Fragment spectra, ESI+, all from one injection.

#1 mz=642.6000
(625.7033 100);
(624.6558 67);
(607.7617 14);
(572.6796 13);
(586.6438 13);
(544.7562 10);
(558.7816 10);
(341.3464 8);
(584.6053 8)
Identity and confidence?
Tentative composition C39H80NO5+. A better scan would help confirm this. Retention 74.9 min.

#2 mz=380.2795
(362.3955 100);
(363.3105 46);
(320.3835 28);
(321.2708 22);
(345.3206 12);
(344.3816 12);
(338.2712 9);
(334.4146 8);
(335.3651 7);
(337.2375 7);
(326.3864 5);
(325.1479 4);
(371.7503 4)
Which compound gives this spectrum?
Tentative composition C22H38NO4+. A better scan would help confirm this. Some main peaks are unassigned, so the spectrum may be mixed. Retention 74.8 min.

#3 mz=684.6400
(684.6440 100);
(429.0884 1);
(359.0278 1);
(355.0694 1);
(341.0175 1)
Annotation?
Reads as siloxane background ion. (p = 0.95). Retention 74.8 min.

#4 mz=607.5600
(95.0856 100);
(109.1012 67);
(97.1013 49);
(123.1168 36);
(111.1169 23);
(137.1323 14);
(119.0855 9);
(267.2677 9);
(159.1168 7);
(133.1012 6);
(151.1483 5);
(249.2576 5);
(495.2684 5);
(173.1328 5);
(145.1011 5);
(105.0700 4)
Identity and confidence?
By mass alone: 159.1168 C12H15+, 151.1483 C11H19+, 137.1323 C10H17+, 133.1012 C10H13+, 123.1168 C9H15+, 119.0855 C9H11+, 111.1169 C8H15+, 109.1012 C8H13+, 97.1013 C7H13+, 95.0856 C7H11+. Retention 74.2 min.

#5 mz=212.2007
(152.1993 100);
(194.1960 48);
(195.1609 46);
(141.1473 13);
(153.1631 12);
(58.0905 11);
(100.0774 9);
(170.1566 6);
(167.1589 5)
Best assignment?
Tentative composition C13H26NO+. Some main peaks are unassigned, so the spectrum may be mixed. Retention 74.8 min.

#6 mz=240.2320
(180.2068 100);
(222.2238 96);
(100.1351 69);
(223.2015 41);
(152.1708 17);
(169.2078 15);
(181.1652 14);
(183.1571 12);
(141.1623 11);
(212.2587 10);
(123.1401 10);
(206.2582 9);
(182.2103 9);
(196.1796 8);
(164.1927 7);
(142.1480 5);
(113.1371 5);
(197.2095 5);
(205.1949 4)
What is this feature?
Tentative composition C15H30NO+. Some main peaks are unassigned, so the spectrum may be mixed. Retention 74.0 min.

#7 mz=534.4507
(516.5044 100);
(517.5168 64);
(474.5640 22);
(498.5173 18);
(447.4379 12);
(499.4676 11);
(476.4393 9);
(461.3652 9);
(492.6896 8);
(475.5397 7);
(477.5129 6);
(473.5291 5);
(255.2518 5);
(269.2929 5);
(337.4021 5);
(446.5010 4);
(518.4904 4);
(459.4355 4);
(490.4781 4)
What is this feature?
Tentative composition C33H60NO4+. A better scan would help confirm this. Retention 74.7 min.

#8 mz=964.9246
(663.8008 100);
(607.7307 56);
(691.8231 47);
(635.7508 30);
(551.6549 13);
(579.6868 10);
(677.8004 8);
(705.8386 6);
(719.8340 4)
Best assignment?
Tentative composition C61H122NO6+. Retention 74.4 min.

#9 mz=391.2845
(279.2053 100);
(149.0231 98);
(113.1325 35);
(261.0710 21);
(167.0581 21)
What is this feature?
Tentative composition C24H39O4+. Some main peaks are unassigned, so the spectrum may be mixed. Retention 74.2 min.

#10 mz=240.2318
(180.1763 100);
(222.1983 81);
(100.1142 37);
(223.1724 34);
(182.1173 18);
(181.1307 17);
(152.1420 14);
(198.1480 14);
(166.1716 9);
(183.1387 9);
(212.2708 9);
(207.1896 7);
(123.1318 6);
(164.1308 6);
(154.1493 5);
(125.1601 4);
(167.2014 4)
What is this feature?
Tentative composition C15H30NO+. Retention 75.1 min.

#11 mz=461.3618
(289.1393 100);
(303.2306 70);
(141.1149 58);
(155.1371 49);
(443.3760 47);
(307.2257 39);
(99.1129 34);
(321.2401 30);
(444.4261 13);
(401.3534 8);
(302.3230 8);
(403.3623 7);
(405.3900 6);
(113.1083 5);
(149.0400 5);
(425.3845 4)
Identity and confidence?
Composition C29H49O4+; not identified further. A better scan would help confirm this. Retention 74.0 min.

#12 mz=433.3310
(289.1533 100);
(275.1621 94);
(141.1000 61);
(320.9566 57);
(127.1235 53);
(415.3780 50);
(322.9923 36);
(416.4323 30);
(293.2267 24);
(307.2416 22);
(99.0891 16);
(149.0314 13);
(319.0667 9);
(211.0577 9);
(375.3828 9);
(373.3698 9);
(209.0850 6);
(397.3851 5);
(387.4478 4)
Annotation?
Tentative composition C27H45O4+. Some main peaks are unassigned, so the spectrum may be mixed. Retention 74.2 min.

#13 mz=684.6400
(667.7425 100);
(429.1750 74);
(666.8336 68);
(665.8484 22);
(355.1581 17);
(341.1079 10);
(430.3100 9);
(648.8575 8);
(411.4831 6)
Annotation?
Reads as siloxane background ion. A better scan would help confirm this. (p = 0.93). Retention 73.8 min.

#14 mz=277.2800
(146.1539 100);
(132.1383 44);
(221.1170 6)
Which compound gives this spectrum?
Unknown. Retention 74.3 min.

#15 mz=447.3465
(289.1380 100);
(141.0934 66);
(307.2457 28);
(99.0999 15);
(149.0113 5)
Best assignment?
Likely formula C28H46O4 ([M+H]+, ion C28H47O4+). Some main peaks are unassigned, so the spectrum may be mixed. Retention 74.8 min.

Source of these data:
Organism or sample type: Mus musculus; MERS coronavirus
MS platform: LTQ Orbitrap Velos
Method: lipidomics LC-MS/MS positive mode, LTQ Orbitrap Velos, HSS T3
Material: lung
Treatment: icMERS-CoV MA1 infection, 5x10^4 pfu
Dose: 5x10^4 pfu
Time: day 7
Strain: C57BL/6J-hDPP4
Study: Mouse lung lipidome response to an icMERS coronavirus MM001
